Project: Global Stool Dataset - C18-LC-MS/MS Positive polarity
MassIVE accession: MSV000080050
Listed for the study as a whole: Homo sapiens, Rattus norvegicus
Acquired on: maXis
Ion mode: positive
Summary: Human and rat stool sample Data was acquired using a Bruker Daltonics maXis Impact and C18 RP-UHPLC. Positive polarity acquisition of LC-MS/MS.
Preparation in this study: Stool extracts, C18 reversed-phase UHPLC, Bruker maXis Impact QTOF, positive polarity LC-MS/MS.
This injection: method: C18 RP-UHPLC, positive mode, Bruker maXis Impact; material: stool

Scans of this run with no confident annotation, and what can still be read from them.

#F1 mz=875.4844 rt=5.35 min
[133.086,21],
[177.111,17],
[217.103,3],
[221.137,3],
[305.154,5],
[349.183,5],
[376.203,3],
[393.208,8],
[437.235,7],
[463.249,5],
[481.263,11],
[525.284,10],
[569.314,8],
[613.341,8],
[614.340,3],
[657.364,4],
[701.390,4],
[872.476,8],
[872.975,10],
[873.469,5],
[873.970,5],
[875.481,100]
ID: Small ions: 133.086 C6H13O3+. Commonly read as 133.086 (polyethylene glycol unit), though other structures fit.

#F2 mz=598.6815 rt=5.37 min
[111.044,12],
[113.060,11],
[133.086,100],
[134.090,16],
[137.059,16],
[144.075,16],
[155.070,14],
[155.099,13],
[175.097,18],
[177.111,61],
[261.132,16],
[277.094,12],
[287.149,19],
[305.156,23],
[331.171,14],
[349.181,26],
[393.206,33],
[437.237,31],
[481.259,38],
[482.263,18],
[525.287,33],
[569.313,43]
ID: Small ions: 133.086 C6H13O3+, 113.060 C6H9O2+, 111.044 C6H7O2+. Commonly read as 133.086 (polyethylene glycol unit), though other structures fit.

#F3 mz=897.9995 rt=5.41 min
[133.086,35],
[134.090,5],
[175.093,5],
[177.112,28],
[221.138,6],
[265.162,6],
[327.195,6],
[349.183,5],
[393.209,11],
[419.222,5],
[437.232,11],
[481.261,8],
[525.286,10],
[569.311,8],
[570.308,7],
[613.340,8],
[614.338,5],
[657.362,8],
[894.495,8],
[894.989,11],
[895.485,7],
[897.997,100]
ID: Small ions: 133.086 C6H13O3+. Commonly read as 133.086 (polyethylene glycol unit), though other structures fit.

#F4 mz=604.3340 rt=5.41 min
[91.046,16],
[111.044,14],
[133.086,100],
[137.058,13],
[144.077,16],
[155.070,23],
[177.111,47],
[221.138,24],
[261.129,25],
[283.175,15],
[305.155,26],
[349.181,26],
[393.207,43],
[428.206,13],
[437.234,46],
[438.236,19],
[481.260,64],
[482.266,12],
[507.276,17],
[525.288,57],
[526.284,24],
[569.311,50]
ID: Neutral losses: C6H6 to 526.284. Small ions: 133.086 C6H13O3+, 111.044 C6H7O2+. Commonly read as 133.086 (polyethylene glycol unit), though other structures fit.

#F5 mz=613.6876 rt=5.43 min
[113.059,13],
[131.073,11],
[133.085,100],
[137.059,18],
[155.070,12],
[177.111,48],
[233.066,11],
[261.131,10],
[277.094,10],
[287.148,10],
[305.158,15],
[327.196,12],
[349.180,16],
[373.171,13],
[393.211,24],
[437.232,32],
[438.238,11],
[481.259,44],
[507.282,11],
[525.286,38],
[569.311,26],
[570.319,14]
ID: Unknown.

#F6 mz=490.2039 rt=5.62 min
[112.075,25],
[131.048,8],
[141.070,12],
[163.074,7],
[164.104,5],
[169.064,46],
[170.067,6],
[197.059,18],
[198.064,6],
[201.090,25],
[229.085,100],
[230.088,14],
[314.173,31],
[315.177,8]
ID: C25H32NO9+; most likely C25H31NO9 as [M+H]+. No structure assigned.
Chance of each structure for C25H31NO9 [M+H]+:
  COc1cc(C=CC=CC=CC(=O)N2CCCCC2)ccc1OC1OC(C(=O)O)C(O)C(O)C1O (in silico): 0.15
  none of these: 0.85
Fragment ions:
  112.075: C6H10NO+
  131.048: C9H7O+
  141.070: C11H9+
  163.074: C10H11O2+
  169.064: C12H9O+
  197.059: C13H9O2+
  201.090: C13H13O2+
  229.085: C14H13O3+
  314.173: C19H24NO3+

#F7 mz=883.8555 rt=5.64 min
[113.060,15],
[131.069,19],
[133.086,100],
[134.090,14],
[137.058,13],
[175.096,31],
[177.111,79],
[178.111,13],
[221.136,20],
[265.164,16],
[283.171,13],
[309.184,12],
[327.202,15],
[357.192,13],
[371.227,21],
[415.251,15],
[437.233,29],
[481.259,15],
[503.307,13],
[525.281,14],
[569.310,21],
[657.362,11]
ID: Small ions: 133.086 C6H13O3+, 113.060 C6H9O2+. Commonly read as 133.086 (polyethylene glycol unit), though other structures fit.

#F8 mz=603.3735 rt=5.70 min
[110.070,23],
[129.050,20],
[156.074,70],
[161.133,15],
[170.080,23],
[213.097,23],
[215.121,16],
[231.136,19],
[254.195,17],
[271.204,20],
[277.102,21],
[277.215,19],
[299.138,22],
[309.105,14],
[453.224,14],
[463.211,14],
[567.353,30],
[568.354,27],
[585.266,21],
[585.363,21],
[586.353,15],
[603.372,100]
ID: Ion formula probably C32H51N4O7+. A better scan would help confirm this.
Fragment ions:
  161.133: C12H17+
  170.080: C8H12NO3+
  213.097: C7H17O7+
  231.136: C13H17N3O+•
  277.215: C18H29O2+
  299.138: C17H19N2O3+
  567.353: C32H47N4O5+
  585.363: C32H49N4O6+
  603.372: precursor

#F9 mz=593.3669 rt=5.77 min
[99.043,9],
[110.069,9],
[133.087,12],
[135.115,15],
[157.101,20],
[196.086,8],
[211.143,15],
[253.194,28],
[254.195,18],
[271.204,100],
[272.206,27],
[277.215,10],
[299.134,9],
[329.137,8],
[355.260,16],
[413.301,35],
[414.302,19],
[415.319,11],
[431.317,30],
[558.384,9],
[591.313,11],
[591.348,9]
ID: Composition C33H53O9+; not identified further.

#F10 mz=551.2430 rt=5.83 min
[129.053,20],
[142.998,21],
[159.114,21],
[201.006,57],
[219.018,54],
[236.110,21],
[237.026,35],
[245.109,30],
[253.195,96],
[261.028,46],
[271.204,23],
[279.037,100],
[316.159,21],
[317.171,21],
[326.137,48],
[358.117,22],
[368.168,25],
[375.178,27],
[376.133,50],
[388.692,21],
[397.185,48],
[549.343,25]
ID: Small ions: 142.998 C5H3O5+.

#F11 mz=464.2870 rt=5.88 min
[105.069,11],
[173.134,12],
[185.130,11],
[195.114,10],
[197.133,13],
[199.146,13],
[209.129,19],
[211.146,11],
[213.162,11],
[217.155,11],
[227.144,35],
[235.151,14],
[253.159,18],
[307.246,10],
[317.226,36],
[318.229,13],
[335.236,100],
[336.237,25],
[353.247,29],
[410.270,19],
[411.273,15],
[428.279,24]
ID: Small ions: 105.069 C8H9+.

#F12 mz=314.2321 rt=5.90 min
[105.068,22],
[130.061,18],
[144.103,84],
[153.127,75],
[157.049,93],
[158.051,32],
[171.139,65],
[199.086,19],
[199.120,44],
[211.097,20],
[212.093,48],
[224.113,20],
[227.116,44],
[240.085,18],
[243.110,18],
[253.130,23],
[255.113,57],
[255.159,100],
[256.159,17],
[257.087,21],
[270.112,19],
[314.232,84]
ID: Ion formula probably C17H32NO4+.

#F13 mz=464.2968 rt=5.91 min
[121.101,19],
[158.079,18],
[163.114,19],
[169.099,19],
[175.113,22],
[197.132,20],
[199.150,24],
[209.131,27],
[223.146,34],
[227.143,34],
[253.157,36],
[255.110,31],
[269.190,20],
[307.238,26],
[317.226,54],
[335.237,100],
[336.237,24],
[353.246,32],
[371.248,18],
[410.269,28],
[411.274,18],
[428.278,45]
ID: Small ions: 121.101 C9H13+.

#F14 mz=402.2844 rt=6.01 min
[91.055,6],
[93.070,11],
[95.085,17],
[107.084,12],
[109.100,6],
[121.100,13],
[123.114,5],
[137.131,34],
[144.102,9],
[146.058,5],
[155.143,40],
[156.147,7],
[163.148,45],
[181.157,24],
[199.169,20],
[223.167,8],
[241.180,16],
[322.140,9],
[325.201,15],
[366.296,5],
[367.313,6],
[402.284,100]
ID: C21H40NO6+; most likely C21H39NO6 as [M+H]+. No structure assigned.
Fragment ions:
  93.070: C7H9+
  95.085: C7H11+
  109.100: C8H13+
  137.131: C10H17+
  144.102: C7H14NO2+
  155.143: C10H19O+
  163.148: C12H19+
  199.169: C12H23O2+
  241.180: C14H25O3+
  325.201: C18H29O5+
  402.284: precursor

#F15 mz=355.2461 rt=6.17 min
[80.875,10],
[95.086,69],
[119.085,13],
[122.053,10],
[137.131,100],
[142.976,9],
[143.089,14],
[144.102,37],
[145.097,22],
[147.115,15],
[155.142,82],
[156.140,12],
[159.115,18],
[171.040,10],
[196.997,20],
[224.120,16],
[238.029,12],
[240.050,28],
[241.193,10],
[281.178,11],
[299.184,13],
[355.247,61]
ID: Neutral losses: C4H8 to 299.184. Small ions: 119.085 C9H11+, 95.086 C7H11+.
